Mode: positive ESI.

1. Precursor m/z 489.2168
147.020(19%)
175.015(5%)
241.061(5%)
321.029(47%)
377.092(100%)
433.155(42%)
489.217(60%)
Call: Tentative composition C23H39O7P2+. This ion alone may not settle the call. Retention 2.1 min.
Annotated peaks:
- m/z 147.020 C5H8O3P+
- m/z 175.015 C6H8O4P+
- m/z 321.029 C11H15O7P2+
- m/z 377.092 C15H23O7P2+
- m/z 433.155 C19H31O7P2+
- m/z 489.217 precursor

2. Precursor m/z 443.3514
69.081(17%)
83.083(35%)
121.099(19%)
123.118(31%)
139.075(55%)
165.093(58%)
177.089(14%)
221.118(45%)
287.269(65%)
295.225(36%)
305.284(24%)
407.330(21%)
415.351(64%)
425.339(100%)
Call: Neutral losses: 2 H2O to 407.330. Retention 2.3 min.

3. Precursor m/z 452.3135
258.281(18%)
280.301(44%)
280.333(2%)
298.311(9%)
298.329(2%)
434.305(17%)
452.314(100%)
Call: Tentative composition C22H47NO6P+. This scan alone may not settle the call. Retention 2.4 min.
Annotated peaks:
- m/z 258.281 C16H36NO+
- m/z 280.301 C19H38N+
- m/z 298.311 C19H40NO+
- m/z 434.305 C22H45NO5P+
- m/z 452.314 precursor

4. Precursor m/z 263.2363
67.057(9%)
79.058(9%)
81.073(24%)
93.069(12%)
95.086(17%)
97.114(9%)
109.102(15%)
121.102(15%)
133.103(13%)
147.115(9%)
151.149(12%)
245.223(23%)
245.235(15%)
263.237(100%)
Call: The ion is C18H31O+. Retention 2.2 min.

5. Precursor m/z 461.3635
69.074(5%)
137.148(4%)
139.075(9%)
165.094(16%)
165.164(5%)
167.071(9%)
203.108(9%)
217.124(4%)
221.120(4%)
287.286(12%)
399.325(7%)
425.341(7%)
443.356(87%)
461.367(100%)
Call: Low-mass fragments fit 165.164 C12H21+. Ranked ion formulas (unconfirmed): C26H53O4S+ (score 0.08, explains 54%). Retention 2.4 min.

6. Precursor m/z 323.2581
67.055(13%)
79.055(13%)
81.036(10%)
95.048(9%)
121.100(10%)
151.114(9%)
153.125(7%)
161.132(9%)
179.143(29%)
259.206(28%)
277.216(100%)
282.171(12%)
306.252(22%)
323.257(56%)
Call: C20H35O3+; most likely C20H34O3 as [M+H]+. No structure assigned. Class: Fatty Acyls. Retention 2.2 min.
Annotated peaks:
- m/z 67.055 C5H7+
- m/z 79.055 C6H7+
- m/z 121.100 C9H13+
- m/z 161.132 C12H17+
- m/z 179.143 C12H19O+
- m/z 259.206 C18H27O+
- m/z 277.216 C18H29O2+
- m/z 323.257 precursor

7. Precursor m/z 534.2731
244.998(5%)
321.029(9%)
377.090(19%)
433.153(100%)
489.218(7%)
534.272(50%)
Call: Ranked ion formulas (unconfirmed): C25H44NO9S+ (score 0.31, explains 86%). Retention 2.2 min.

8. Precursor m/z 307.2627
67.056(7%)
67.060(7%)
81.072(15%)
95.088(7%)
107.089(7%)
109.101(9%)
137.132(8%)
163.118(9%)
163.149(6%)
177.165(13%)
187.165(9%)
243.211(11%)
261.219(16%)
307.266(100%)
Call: Low-mass fragments fit 163.149 C12H19+, 137.132 C10H17+, 109.101 C8H13+. Retention 2.2 min.

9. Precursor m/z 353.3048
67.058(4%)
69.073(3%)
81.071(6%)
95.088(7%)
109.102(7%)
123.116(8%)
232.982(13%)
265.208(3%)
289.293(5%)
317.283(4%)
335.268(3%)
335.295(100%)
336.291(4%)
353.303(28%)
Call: Tentative composition C22H41O3+. This ion alone may not settle the call. Retention 1.9 min.
Annotated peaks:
- m/z 109.102 C8H13+
- m/z 123.116 C9H15+
- m/z 317.283 C22H37O+
- m/z 335.295 C22H39O2+
- m/z 353.303 precursor

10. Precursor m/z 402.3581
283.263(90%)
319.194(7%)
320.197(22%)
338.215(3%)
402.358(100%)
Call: Tentative composition C23H48NO4+. This scan alone may not settle the call. Retention 2.0 min.
Annotated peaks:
- m/z 283.263 C18H35O2+
- m/z 402.358 precursor

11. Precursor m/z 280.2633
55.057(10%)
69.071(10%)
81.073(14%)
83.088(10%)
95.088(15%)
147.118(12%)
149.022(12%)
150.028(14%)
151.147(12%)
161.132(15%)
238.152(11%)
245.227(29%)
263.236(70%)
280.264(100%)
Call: The ion is C18H34NO+. Retention 2.2 min.

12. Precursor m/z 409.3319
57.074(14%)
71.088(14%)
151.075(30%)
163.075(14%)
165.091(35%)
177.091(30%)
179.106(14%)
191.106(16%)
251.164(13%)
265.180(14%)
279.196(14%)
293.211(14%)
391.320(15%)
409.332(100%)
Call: Tentative composition C25H45O4+. This scan alone may not settle the call. Retention 2.0 min.
Annotated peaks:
- m/z 151.075 C9H11O2+
- m/z 163.075 C10H11O2+
- m/z 165.091 C10H13O2+
- m/z 177.091 C11H13O2+
- m/z 179.106 C11H15O2+
- m/z 191.106 C12H15O2+
- m/z 251.164 C15H23O3+
- m/z 265.180 C16H25O3+
- m/z 279.196 C17H27O3+
- m/z 293.211 C18H29O3+
- m/z 391.320 C25H43O3+
- m/z 409.332 precursor

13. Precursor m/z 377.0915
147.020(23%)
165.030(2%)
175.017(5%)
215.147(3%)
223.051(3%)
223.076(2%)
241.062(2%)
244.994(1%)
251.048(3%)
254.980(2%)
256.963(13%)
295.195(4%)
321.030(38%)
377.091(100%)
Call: Reads as metal adduct ion. Retention 2.2 min.

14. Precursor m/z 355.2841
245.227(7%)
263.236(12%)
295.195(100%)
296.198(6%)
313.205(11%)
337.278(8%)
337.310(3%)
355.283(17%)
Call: The ion is C21H39O4+. This scan alone may not settle the call. Some main peaks are unassigned, so the spectrum may be mixed. Retention 2.3 min.

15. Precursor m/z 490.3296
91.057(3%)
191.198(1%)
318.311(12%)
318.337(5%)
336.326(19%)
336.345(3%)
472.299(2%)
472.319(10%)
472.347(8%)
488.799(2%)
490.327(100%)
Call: Neutral losses: H2O to 472.319. Ranked ion formulas (unconfirmed): C27H44N3O5+ (score 0.08, explains 48%). Retention 2.4 min.

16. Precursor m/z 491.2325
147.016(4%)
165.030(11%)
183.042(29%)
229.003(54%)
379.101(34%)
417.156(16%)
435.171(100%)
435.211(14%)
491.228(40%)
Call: Tentative composition C23H41O7P2+. Retention 1.8 min.
Annotated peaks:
- m/z 229.003 C5H11O6P2+
- m/z 435.171 C19H33O7P2+
- m/z 491.228 precursor

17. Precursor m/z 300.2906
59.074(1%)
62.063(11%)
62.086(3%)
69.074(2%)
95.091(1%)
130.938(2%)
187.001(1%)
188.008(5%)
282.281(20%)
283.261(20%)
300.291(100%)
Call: Tentative composition C18H38NO2+. This scan alone may not settle the call. Retention 2.4 min.

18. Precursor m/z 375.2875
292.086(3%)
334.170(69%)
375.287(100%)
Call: The ion is C22H40NaO3+. This ion alone may not settle the call. Retention 1.9 min.

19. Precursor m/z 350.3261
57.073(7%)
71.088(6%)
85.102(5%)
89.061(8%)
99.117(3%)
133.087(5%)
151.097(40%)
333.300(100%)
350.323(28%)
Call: Tentatively 2-[2-(2-tridecoxyethoxy)ethoxy]ethanol, CCCCCCCCCCCCCOCCOCCOCCO or a related isomer (C19H40O4, [M+NH4]+). Retention 1.9 min.
Annotated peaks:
- m/z 85.102 C6H13+
- m/z 151.097 C6H15O4+
- m/z 333.300 C19H41O4+
- m/z 350.323 precursor
Possible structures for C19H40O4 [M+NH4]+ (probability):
- 2-[2-(2-tridecoxyethoxy)ethoxy]ethanol, CCCCCCCCCCCCCOCCOCCOCCO, p=35%
- 2-[2-[2-(11-methyldodecoxy)ethoxy]ethoxy]ethanol, CC(C)CCCCCCCCCCOCCOCCOCCO, p=5%
- none of these, p=60%

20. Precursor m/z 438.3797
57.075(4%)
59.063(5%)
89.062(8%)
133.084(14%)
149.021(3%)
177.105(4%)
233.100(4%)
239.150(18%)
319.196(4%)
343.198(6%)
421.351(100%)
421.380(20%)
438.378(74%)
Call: C23H52NO6+; most likely C23H48O6 as [M+NH4]+. No structure assigned. This scan alone may not settle the call. Retention 1.8 min.
Annotated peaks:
- m/z 239.150 C10H23O6+
- m/z 421.351 C23H49O6+
- m/z 438.378 precursor
Possible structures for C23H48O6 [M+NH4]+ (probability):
- 2-[2-[2-[2-(2-tridecoxyethoxy)ethoxy]ethoxy]ethoxy]ethanol, CCCCCCCCCCCCCOCCOCCOCCOCCOCCO, p=15%
- CCCCCCCCCCCC(C)OCCOCCOCCOCCOCCO (in silico), p=6%
- none of these, p=79%

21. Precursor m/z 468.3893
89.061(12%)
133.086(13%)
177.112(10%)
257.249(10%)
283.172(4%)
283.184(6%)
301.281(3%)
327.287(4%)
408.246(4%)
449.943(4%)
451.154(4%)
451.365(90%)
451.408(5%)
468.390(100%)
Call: C24H54NO7+; most likely C24H50O7 as [M+NH4]+. No structure assigned. This scan alone may not settle the call. Retention 1.8 min.
Annotated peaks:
- m/z 451.365 C24H51O7+
- m/z 468.390 precursor
Possible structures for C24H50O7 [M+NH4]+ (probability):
- Hexaethylene glycol monododecyl ether, CCCCCCCCCCCCOCCOCCOCCOCCOCCOCCO, p=47%
- none of these, p=53%

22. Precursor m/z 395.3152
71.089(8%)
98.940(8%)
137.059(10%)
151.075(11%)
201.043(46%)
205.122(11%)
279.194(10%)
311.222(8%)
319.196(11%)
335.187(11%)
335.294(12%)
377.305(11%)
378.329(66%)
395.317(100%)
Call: Neutral losses: H2O to 377.305, C2H4O2 to 335.294. Retention 1.9 min.

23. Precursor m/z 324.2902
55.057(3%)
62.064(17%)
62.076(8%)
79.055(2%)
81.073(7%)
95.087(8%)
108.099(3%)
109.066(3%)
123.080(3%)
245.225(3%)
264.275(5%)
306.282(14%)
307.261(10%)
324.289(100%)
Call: The ion is C20H38NO2+. Retention 2.0 min.

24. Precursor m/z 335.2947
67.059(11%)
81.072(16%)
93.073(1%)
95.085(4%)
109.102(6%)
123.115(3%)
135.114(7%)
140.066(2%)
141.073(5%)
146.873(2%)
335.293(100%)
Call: The ion is C22H39O2+. Possibly formed in the source. Retention 1.9 min.

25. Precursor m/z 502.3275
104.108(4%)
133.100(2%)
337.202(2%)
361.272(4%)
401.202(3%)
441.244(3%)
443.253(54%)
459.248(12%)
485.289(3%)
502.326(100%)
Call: Likely the lipid LPC O-16:1 (C24H50NO6P, [M+Na]+). Retention 2.0 min.
Annotated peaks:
- m/z 443.253 C21H41NaO6P+
- m/z 502.326 precursor

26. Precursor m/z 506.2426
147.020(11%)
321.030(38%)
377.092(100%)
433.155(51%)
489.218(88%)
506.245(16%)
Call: C23H42NO7P2+; most likely C23H38O7P2 as [M+NH4]+. No structure assigned. Retention 2.1 min.
Annotated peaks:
- m/z 147.020 C5H8O3P+
- m/z 321.030 C11H15O7P2+
- m/z 377.092 C15H23O7P2+
- m/z 433.155 C19H31O7P2+
- m/z 489.218 C23H39O7P2+
- m/z 506.245 precursor
Possible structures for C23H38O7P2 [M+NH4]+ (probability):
- CC(C)(C)c1cc(C(C)(C)C)c(OP2OCC3(CO2)COP(=O)(O)OC3)c(C(C)(C)C)c1 (in silico), p=18%
- none of these, p=82%

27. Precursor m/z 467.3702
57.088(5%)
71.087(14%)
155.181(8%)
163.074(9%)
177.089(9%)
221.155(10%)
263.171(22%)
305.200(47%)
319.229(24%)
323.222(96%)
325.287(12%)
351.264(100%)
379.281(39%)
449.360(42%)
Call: Neutral losses: H2O to 449.360. Retention 2.4 min.

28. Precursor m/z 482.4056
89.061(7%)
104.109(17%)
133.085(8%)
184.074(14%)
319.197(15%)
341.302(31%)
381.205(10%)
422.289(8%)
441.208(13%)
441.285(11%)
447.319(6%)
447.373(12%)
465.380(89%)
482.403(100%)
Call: Tentative composition C25H56NO7+. The call may need more than this one scan. Retention 2.2 min.

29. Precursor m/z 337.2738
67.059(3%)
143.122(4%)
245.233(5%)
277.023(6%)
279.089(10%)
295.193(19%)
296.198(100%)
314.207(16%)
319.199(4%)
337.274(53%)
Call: Tentative composition C21H37O3+. This ion alone may not settle the call. Some main peaks are unassigned, so the spectrum may be mixed. Retention 2.3 min.

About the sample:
Species named by the depositors: Homo sapiens/Rattus norvegicus
Run details: method: QTOF positive mode
Title: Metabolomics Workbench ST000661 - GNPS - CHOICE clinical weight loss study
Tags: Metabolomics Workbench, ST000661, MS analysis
